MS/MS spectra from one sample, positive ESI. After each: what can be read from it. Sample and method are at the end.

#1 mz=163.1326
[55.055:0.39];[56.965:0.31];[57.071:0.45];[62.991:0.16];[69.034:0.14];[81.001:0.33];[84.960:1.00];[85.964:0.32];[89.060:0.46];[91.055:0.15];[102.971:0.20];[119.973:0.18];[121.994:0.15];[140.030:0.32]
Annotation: Ion C8H19O3+, likely [M+H]+ of C8H18O3; structure open. Much of the strong signal is not assigned to this ion. Retention 0.3 min.

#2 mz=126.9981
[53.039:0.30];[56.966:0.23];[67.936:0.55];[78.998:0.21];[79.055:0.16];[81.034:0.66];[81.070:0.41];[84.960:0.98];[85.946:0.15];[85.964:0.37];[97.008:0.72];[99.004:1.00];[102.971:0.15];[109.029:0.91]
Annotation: Neutral losses: CO to 99.004. Retention 0.9 min.

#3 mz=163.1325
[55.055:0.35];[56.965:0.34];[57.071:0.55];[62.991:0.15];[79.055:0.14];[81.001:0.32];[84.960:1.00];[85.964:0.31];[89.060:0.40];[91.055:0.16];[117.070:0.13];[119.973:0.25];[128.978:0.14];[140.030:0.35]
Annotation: Ion C8H19O3+, likely [M+H]+ of C8H18O3; structure open. Much of the strong signal is not assigned to this ion. Retention 1.2 min.

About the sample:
Sample origin: Arabidopsis thaliana
Mass spectrometer: Q Exactive
Run details: time: 6 h after wounding; genotype: sulfotransferase 2a mutant; extract: methanol-water (1:1); setting: ambient light; material: leaves; treatment: wounding; method: C18 reverse phase, positive ESI, Q Exactive
Dataset: Athaliana WT mutant 0-6h positive mode
